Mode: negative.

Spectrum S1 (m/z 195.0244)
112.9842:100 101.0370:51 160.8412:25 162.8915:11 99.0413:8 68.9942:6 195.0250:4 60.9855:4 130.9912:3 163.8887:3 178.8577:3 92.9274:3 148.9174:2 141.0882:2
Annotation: Likely inorganic or metal-containing ion. (p = 0.80). Elutes at 37.3 min. CE 21.5.

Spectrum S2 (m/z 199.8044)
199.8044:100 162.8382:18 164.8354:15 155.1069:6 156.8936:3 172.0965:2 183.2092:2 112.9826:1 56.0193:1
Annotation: Likely inorganic or metal-containing ion. This scan alone may not settle the call. (p = 0.78). Elutes at 37.3 min. CE 21.5.

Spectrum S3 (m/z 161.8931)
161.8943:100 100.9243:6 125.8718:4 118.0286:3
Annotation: Likely inorganic or metal-containing ion. This scan alone may not settle the call. (p = 0.78). Elutes at 37.3 min. CE 21.5.

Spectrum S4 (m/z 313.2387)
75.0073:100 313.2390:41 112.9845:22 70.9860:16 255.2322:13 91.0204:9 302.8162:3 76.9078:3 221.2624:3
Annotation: C18H33O4-; most likely C18H34O4 as [M-H]-. No structure assigned. Much of the strong signal is not assigned to this ion. Elutes at 37.3 min. CE 21.5.

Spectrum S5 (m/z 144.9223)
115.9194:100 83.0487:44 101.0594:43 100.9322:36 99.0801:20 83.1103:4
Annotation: Likely inorganic or metal-containing ion. (p = 0.80). Elutes at 37.3 min. CE 21.5.

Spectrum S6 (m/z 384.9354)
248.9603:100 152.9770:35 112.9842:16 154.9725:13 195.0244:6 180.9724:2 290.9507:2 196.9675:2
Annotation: Likely inorganic or metal-containing ion. (p = 0.80). Elutes at 37.3 min. CE 21.5.

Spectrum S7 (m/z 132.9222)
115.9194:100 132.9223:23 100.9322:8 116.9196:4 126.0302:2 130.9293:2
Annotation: Likely inorganic or metal-containing ion. This scan alone may not settle the call. (p = 0.59). Elutes at 37.3 min. CE 21.5.

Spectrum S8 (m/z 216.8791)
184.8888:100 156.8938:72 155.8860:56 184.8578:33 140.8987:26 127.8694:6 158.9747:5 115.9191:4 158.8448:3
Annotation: Likely inorganic or metal-containing ion. (p = 0.80). Elutes at 37.3 min. CE 21.5.

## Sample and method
Organism or sample type: Solanum lycopersicum
Mass spectrometer: Thermo Q Exactive Plus Orbitrap
Treatment: control (no waterlogging)
Extract: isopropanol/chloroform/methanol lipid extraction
Strain: Moneymaker
Method: C30 reversed phase, negative mode
Material: roots
Run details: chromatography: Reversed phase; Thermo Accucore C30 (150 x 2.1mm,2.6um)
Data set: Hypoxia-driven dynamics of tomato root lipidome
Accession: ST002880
